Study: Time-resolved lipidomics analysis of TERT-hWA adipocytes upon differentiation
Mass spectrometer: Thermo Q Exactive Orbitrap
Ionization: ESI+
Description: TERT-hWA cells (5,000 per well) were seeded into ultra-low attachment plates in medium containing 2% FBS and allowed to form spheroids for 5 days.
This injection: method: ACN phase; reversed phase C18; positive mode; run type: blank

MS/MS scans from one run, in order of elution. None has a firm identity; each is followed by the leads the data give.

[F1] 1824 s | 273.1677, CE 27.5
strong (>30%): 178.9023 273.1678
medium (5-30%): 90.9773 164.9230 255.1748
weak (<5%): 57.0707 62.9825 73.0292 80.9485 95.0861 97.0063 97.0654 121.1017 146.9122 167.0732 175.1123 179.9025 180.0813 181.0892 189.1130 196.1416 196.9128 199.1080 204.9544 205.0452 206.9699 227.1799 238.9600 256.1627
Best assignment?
The ion is C12H26NaO5+. This ion alone may not settle the call. The spectrum may be mixed.

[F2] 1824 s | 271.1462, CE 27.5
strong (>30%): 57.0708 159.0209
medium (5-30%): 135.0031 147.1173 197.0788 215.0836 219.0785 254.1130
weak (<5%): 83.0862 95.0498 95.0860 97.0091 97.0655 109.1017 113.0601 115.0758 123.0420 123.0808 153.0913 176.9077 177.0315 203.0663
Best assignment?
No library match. No formula scored well. Low-mass fragments fit 147.1173 C11H15+. The spectrum may be mixed.

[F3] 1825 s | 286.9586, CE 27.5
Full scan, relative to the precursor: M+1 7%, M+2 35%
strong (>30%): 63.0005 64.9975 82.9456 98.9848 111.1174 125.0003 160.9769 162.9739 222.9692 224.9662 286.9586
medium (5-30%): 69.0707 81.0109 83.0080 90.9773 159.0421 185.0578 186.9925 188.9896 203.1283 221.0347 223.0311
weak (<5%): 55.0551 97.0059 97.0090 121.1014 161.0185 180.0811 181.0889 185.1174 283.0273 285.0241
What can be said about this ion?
The ion is C6H13Cl3O4P+. What was isolated is the M+2 isotope of that ion.

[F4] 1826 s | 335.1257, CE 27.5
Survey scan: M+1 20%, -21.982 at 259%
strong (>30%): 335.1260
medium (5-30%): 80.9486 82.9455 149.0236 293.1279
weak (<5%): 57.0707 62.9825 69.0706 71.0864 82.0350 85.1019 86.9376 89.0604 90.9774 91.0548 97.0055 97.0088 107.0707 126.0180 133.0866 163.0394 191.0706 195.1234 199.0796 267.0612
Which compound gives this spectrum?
The ion is C19H20NaO4+. This ion alone may not settle the call.

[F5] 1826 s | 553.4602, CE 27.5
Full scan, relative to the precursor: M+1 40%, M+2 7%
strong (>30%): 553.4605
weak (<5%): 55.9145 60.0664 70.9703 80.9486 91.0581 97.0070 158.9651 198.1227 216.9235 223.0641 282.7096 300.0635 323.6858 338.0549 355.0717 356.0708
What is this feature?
The ion is C35H62NaO3+. This ion alone may not settle the call.

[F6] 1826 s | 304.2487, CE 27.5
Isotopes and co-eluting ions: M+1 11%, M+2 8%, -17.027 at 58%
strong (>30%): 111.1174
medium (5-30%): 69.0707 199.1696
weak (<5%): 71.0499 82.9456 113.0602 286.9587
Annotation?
[M+NH4]+ of C16H30O4, probably 2,2,4-Trimethyl-1,3-pentadienol diisobutyrate, CC(C)C(=O)OCC(C)(C)C(OC(=O)C(C)C)C(C)C.
Ranked candidates for C16H30O4 [M+NH4]+: 88% 2,2,4-Trimethyl-1,3-pentadienol diisobutyrate, CC(C)C(=O)OCC(C)(C)C(OC(=O)C(C)C)C(C)C | 4% (3-butanoyloxy-2,2,4-trimethylpentyl) butanoate, CCCC(=O)OCC(C)(C)C(OC(=O)CCC)C(C)C | 8% other

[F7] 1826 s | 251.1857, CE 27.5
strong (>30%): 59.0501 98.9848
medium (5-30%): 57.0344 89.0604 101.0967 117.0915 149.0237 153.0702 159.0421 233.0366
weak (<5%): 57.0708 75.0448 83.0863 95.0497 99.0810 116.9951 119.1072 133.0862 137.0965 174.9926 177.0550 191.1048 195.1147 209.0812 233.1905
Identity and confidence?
Assigned ions: 101.0967 C6H13O+, 59.0501 C3H7O+. Ion C12H27O5+, likely [M+H]+ of C12H26O5; structure open. The spectrum may be mixed.

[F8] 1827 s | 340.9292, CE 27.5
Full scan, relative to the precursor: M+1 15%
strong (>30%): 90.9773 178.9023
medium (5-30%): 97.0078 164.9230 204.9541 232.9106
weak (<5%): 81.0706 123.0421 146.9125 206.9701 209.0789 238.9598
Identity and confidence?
Likely inorganic or metal-containing ion.

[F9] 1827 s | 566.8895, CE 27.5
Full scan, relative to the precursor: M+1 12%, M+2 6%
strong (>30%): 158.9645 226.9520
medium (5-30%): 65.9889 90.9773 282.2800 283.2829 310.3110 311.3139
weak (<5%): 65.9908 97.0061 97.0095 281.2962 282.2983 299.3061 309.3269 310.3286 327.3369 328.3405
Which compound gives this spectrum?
Likely salt cluster ion: C8O8F12Na5+.

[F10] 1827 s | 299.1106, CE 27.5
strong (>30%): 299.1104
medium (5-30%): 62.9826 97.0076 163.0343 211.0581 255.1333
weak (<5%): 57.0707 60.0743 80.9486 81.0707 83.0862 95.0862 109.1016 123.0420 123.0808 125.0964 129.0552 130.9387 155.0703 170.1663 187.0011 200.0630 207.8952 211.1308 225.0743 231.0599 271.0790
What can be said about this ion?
Fragments: 271.0790 C10H16NaO7+, 211.0581 C8H12NaO5+, 123.0420 C5H8NaO2+, 109.1016 C8H13+, 95.0862 C7H11+, 57.0707 C4H9+. The ion is C12H20NaO7+. The spectrum may be mixed.

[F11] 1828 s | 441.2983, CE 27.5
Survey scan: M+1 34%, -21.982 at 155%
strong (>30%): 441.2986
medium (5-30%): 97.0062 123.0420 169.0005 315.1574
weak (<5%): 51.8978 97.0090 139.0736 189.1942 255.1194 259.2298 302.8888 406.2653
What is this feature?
Ion formula probably C26H42NaO4+. This scan alone may not settle the call.

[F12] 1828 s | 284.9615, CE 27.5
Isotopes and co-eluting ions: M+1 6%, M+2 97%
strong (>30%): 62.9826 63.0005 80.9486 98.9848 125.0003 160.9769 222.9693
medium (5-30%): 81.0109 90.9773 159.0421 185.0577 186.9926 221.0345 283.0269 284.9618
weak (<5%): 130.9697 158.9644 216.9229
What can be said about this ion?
Tris(2-chloroethyl) phosphate, O=P(OCCCl)(OCCCl)OCCCl; C6H12Cl3O4P, [M+H]+. No standard was run.

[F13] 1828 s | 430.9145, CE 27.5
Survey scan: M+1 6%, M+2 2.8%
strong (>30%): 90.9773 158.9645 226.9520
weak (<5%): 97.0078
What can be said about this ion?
Likely salt cluster ion: C6H6O12Na7+.

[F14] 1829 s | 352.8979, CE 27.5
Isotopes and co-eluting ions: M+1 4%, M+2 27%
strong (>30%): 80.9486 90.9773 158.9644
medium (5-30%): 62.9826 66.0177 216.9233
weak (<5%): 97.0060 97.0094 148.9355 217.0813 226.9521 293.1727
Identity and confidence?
Likely inorganic or metal-containing ion.

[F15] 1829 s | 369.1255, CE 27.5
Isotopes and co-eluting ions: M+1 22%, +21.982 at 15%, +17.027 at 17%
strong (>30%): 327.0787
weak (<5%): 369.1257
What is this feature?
[M+H]+ of C21H21O4P; probably 2-Isopropylphenyl diphenyl phosphate, CC(C)c1ccccc1OP(=O)(Oc1ccccc1)Oc1ccccc1 or a near isomer.
Ranked candidates for C21H21O4P [M+H]+: 24% 2-Isopropylphenyl diphenyl phosphate, CC(C)c1ccccc1OP(=O)(Oc1ccccc1)Oc1ccccc1 | 16% diphenyl (4-propan-2-ylphenyl) phosphate, CC(C)c1ccc(OP(=O)(Oc2ccccc2)Oc2ccccc2)cc1 | 5% diphenyl (3-propan-2-ylphenyl) phosphate, CC(C)c1cccc(OP(=O)(Oc2ccccc2)Oc2ccccc2)c1 | 55% other
